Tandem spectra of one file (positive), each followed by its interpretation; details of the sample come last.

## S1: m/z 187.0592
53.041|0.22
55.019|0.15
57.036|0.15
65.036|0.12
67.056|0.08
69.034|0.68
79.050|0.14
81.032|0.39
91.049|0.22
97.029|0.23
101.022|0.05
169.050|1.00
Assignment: Best ion formula, uncertain: C8H11O5+. Estimated probability 0.86. It comes off at 2.7 min.

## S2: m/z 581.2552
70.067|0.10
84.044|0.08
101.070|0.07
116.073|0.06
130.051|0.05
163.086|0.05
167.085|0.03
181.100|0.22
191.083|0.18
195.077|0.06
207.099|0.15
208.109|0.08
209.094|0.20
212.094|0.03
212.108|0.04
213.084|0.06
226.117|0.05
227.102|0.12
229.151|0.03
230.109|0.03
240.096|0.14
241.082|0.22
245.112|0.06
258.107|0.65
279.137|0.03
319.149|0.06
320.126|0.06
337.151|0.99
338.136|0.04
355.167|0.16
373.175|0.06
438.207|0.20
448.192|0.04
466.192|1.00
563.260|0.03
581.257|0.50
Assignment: Ion C25H37N6O10+, likely [M+H]+ of C25H36N6O10; structure open. Estimated probability 0.78. It comes off at 2.9 min.

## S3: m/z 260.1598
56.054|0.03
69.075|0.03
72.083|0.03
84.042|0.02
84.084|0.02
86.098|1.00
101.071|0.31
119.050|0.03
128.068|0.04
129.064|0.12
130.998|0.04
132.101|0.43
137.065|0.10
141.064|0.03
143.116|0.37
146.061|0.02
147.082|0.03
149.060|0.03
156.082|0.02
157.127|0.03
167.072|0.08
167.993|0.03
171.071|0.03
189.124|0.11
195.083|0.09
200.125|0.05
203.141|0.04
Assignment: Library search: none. No confident formula. Small ions: 101.071 C4H9N2O+, 86.098 C5H12N+. Commonly read as 86.098 (leucine or isoleucine immonium), though other structures fit. It comes off at 2.8 min.

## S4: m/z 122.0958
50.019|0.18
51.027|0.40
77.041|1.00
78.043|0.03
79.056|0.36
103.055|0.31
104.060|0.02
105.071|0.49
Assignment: Best ion formula, uncertain: C8H12N+. This ion alone may not settle the call. Some main peaks are unassigned, so the spectrum may be mixed. It comes off at 2.8 min.

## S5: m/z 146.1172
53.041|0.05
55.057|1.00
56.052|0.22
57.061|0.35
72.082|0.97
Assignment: Composition C7H16NO2+; not identified further. Some main peaks are unassigned, so the spectrum may be mixed. It comes off at 2.8 min.

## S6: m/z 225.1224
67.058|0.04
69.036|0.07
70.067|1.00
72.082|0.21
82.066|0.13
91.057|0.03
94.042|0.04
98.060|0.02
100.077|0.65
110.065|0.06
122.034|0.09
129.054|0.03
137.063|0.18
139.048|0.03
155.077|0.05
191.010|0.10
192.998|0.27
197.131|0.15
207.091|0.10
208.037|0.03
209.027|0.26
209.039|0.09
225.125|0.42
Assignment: Ion C11H17N2O3+, likely [M+H]+ of C11H16N2O3; structure open. Some main peaks are unassigned, so the spectrum may be mixed. It comes off at 2.8 min.

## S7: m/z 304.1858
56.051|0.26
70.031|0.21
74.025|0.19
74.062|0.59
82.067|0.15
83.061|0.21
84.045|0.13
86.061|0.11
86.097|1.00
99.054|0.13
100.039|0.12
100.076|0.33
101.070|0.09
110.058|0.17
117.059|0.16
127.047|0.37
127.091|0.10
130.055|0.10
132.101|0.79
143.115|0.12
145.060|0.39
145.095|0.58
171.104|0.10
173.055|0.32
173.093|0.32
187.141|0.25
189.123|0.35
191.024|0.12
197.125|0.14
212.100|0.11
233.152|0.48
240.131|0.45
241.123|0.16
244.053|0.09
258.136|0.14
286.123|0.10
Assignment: Best ion formula, uncertain: C13H26N3O5+. It comes off at 2.9 min.

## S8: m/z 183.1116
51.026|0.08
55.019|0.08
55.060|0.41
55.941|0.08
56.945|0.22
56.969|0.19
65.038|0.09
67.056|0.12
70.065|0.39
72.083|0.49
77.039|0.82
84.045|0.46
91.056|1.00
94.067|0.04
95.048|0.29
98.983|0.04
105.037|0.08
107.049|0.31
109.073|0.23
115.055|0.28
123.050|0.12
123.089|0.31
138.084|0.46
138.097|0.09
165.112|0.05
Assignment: Best ion formula, uncertain: C9H15N2O2+. It comes off at 2.8 min.

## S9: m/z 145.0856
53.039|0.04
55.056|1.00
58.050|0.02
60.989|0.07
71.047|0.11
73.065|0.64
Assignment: Best ion formula, uncertain: C7H13O3+. This spectrum alone may not be enough to confirm it. Some main peaks are unassigned, so the spectrum may be mixed. It comes off at 2.9 min.

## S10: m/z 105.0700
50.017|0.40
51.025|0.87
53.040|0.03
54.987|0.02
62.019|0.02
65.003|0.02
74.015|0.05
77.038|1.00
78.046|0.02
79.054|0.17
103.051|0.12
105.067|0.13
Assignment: Composition C8H9+; not identified further. This scan alone may not settle the call. Some main peaks are unassigned, so the spectrum may be mixed. It comes off at 2.7 min.

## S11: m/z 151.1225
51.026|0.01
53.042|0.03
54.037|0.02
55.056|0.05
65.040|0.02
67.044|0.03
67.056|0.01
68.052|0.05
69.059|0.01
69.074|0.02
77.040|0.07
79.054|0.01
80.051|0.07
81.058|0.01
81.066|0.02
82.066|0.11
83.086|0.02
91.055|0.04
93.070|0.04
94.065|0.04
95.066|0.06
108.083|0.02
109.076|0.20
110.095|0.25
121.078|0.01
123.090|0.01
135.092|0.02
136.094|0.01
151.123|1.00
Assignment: Best ion formula, uncertain: C9H15N2+. This spectrum alone may not be enough to confirm it. It comes off at 2.7 min.

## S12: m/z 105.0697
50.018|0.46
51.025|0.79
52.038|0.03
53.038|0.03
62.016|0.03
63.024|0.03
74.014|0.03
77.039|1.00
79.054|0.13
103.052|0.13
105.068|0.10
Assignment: Composition C8H9+; not identified further. This scan alone may not settle the call. Some main peaks are unassigned, so the spectrum may be mixed. It comes off at 2.8 min.

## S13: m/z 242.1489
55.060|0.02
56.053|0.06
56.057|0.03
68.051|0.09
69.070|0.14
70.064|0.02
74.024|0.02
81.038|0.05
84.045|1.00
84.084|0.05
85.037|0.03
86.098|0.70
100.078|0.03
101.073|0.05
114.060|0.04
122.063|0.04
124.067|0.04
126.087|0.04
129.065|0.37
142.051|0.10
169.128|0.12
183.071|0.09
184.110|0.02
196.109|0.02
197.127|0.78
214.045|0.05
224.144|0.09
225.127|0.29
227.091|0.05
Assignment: Ion C11H20N3O3+, likely [M+H]+ of C11H19N3O3; structure open. Likely class: Carboxylic acids and derivatives. This scan alone may not settle the call. Estimated probability 0.78. It comes off at 2.9 min.

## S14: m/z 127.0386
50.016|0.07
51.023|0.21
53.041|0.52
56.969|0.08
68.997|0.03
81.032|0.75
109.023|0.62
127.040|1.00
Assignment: Composition C6H7O3+; not identified further. Possibly formed in the source. It comes off at 2.7 min.

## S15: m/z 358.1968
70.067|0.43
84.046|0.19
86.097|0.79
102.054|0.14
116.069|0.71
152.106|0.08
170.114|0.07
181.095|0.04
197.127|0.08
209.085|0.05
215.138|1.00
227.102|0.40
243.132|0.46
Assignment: Ion C16H28N3O6+, likely [M+H]+ of C16H27N3O6; structure open. Likely class: Polypeptides. This scan alone may not settle the call. Estimated probability 0.89. It comes off at 2.9 min.

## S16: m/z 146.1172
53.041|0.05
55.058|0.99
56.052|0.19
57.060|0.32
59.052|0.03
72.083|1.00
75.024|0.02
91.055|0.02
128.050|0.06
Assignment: Composition C7H16NO2+; not identified further. Some main peaks are unassigned, so the spectrum may be mixed. It comes off at 2.7 min.

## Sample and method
Source given for the study: vinegar
Acquired on: Agilent 5977B,  TripleTOF5600
This injection: material: commercial vinegar
Study: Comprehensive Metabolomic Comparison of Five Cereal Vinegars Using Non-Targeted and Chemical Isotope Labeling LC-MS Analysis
